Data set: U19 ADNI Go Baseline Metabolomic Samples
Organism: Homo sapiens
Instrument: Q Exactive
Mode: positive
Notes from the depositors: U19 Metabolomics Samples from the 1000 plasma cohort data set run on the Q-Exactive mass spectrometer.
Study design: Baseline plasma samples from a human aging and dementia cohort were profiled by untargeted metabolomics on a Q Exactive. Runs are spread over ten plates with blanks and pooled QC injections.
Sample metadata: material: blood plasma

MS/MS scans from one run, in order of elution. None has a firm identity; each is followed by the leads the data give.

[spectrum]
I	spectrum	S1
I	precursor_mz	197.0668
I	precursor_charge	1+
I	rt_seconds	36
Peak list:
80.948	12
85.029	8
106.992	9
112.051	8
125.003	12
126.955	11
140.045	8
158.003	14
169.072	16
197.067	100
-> Precursor loses CO to 169.072. By mass alone: 140.045 C5H6N3O2+, 112.051 C4H6N3O+.

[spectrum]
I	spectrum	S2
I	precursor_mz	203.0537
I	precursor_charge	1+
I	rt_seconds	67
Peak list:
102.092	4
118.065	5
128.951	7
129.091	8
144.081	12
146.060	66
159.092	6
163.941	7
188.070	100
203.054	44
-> Reads as calcium adduct ion (CaC6H15N2OS+).

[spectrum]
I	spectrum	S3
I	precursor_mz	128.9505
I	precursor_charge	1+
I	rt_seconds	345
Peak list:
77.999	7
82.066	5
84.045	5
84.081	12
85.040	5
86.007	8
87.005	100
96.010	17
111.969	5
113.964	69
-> Unknown.

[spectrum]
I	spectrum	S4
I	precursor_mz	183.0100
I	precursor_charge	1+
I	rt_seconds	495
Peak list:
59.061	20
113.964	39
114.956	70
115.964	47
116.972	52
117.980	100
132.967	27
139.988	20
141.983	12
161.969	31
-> Likely inorganic or metal-containing ion.

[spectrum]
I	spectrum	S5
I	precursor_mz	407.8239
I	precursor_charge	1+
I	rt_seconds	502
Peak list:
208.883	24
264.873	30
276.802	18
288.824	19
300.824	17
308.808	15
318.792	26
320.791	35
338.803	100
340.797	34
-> Likely inorganic or metal-containing ion.
